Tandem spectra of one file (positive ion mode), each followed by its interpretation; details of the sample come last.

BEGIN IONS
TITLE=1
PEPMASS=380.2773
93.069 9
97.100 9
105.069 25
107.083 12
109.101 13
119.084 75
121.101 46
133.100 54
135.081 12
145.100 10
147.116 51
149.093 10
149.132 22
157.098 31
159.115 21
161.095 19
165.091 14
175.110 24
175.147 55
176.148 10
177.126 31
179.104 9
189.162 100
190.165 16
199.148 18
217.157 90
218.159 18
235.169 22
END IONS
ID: Likely formula C22H34O4 ([M+NH4]+, ion C22H38NO4+). Confidence 0.90. Retention 7.1 min.
Peak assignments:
  m/z 235.169 C15H23O2+ loss of C7H15NO2
  m/z 217.157 C15H21O+ loss of C7H17NO3
  m/z 199.148 C15H19+ loss of C7H19NO4
  m/z 189.162 C14H21+ loss of C8H17NO4
  m/z 177.126 C12H17O+
  m/z 175.147 C13H19+
  m/z 175.110 C12H15O+
  m/z 165.091 C10H13O2+
  m/z 161.095 C11H13O+
  m/z 149.132 C11H17+
  m/z 147.116 C11H15+
  m/z 145.100 C11H13+
  m/z 135.081 C9H11O+
  m/z 133.100 C10H13+
  m/z 121.101 C9H13+
  m/z 119.084 C9H11+
  m/z 109.101 C8H13+
  m/z 105.069 C8H9+
  m/z 97.100 C7H13+
  m/z 93.069 C7H9+

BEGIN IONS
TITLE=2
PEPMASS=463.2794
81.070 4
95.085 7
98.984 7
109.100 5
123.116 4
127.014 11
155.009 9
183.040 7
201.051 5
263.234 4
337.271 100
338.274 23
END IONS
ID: [M+H]+ of C23H43O7P; a weak lead is CCCCCC=CCC=CCCCCCCCC(=O)OCC(O)COP(=O)(O)OCC or something close to it. Class: Glycerophospholipids. Confidence 0.53. Retention 7.4 min.
Ranked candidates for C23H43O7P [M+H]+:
  CCCCCC=CCC=CCCCCCCCC(=O)OCC(O)COP(=O)(O)OCC (0.41)
  CCCCCC=CCC=CCCCCCCCC(=O)OC(CO)COP(=O)(O)OCC (in silico) (0.05)
  something else (0.54)
Peak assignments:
  m/z 337.271 C21H37O3+ loss of C2H7O4P
  m/z 263.234 C18H31O+
  m/z 201.051 C5H14O6P+
  m/z 183.040 C5H12O5P+
  m/z 155.009 C3H8O5P+
  m/z 127.014 C2H8O4P+
  m/z 123.116 C9H15+
  m/z 109.100 C8H13+
  m/z 98.984 H4O4P+
  m/z 95.085 C7H11+
  m/z 81.070 C6H9+

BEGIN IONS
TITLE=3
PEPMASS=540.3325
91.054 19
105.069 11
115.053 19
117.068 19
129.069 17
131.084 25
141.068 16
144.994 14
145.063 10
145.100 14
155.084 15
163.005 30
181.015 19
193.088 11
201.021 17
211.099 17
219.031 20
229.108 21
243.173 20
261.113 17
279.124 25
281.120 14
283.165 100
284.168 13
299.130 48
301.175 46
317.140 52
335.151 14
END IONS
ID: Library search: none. Ranked ion formulas (unconfirmed): C27H51NNaO6S+ 0.10. By mass alone: 145.100 C11H13+, 105.069 C8H9+, 91.054 C7H7+. Often a marker: 91.054 (benzyl or tropylium); isomers are possible. Retention 7.0 min.

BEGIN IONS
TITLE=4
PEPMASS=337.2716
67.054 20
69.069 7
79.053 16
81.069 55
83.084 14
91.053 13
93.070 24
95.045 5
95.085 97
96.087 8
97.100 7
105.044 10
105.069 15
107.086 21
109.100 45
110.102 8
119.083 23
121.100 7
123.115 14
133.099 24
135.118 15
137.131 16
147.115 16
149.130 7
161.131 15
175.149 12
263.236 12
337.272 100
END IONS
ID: Likely formula C21H38O4 ([M+H-H2O]+, ion C21H37O3+). Confidence 0.86. Retention 7.4 min.
Peak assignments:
  m/z 337.272 precursor
  m/z 263.236 C18H31O+ loss of C3H6O2
  m/z 161.131 C12H17+ loss of C9H20O3
  m/z 137.131 C10H17+
  m/z 121.100 C9H13+
  m/z 109.100 C8H13+
  m/z 107.086 C8H11+
  m/z 105.069 C8H9+
  m/z 97.100 C7H13+
  m/z 95.085 C7H11+
  m/z 93.070 C7H9+
  m/z 91.053 C7H7+
  m/z 83.084 C6H11+
  m/z 81.069 C6H9+
  m/z 79.053 C6H7+
  m/z 69.069 C5H9+
  m/z 67.054 C5H7+

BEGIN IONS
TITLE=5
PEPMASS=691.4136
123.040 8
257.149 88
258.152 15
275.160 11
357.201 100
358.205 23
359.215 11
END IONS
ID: Best ion formula, uncertain: C40H60NaO8+. Class: Prenol lipids. Confidence 0.82. Retention 7.1 min.
Peak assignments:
  m/z 357.201 C20H30NaO4+
  m/z 275.160 C15H24NaO3+
  m/z 257.149 C15H22NaO2+
  m/z 123.040 C5H8NaO2+

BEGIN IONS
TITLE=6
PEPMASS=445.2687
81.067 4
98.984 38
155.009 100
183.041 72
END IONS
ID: Best ion formula, uncertain: C23H42O6P+. This ion alone may not settle the call. Confidence 0.52. Retention 7.4 min.
Peak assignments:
  m/z 183.041 C5H12O5P+
  m/z 155.009 C3H8O5P+
  m/z 98.984 H4O4P+

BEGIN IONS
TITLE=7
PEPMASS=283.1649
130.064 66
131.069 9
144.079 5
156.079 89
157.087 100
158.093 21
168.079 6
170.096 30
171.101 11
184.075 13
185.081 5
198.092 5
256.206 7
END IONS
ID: Best ion formula, uncertain: C17H24NaO2+. This ion alone may not settle the call. Much of the strong signal is not assigned to this ion. Retention 7.0 min.

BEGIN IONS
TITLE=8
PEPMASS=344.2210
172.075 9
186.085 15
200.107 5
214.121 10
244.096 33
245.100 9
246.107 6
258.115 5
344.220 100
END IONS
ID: Likely formula C21H29NO3 ([M+H]+, ion C21H30NO3+). Confidence 0.72. Retention 7.2 min.
Ranked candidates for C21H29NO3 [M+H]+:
  methyl 2-(3-methyl-2-octyl-4-oxoquinolin-1-yl)acetate, CCCCCCCCc1c(C)c(=O)c2ccccc2n1CC(=O)OC (0.39)
  CCCCCC(C)C(C)c1cc(O)c2c3c(c(=O)oc2c1)CCNC3 (0.15)
  CCCCn1cc(-c2cc(OC)c(C(C)C)cc2OC)cc(C)c1=O (0.05)
  something else (0.41)
Peak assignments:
  m/z 344.220 precursor
  m/z 244.096 C14H14NO3+ loss of C7H16
  m/z 214.121 C14H16NO+ loss of C7H14O2
  m/z 200.107 C13H14NO+ loss of C8H16O2
  m/z 172.075 C11H10NO+ loss of C10H20O2

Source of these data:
Source given for the study: food metagenome
MS platform: maXis
Run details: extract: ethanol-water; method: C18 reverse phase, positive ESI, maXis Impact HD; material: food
Study: GFOP - Food - Plate1-26;28
MassIVE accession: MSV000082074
